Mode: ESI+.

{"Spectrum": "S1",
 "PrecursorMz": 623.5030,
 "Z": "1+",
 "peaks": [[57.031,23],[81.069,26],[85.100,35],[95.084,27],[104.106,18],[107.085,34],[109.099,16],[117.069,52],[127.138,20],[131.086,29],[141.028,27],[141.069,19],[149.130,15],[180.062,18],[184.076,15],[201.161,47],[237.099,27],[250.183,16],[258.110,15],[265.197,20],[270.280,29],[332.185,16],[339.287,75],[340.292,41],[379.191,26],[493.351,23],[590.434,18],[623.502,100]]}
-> Best ion formula, uncertain: C41H67O4+. tR 6.0 min.

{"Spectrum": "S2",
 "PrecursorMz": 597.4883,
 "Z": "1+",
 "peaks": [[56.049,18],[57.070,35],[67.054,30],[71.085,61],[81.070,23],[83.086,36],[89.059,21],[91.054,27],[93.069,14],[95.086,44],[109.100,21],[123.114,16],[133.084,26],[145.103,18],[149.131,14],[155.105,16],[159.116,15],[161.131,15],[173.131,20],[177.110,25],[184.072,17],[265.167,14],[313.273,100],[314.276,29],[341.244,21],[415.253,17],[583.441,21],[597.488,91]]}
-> Low-mass fragments fit 95.086 C7H11+, 93.069 C7H9+, 91.054 C7H7+, 89.059 C4H9O2+, 83.086 C6H11+, 81.070 C6H9+, 71.085 C5H11+, 67.054 C5H7+, 57.070 C4H9+, 56.049 C3H6N+. tR 6.0 min.

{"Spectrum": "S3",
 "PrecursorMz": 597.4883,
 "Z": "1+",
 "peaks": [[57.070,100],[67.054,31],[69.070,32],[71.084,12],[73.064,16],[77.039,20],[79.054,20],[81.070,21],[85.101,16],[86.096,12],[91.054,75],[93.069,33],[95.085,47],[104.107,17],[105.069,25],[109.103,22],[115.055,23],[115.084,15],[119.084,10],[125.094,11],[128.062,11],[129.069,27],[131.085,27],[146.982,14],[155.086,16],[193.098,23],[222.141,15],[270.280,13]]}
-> Low-mass fragments fit 155.086 C12H11+, 131.085 C10H11+, 129.069 C10H9+, 105.069 C8H9+, 104.107 C5H14NO+, 95.085 C7H11+, 91.054 C7H7+, 86.096 C5H12N+, 85.101 C6H13+, 81.070 C6H9+, 79.054 C6H7+, 77.039 C6H5+, 69.070 C5H9+, 67.054 C5H7+, 57.070 C4H9+. tR 6.0 min.

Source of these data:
Sample origin: Tunicata
Instrument: 6545 Q-TOF LC/MS
Study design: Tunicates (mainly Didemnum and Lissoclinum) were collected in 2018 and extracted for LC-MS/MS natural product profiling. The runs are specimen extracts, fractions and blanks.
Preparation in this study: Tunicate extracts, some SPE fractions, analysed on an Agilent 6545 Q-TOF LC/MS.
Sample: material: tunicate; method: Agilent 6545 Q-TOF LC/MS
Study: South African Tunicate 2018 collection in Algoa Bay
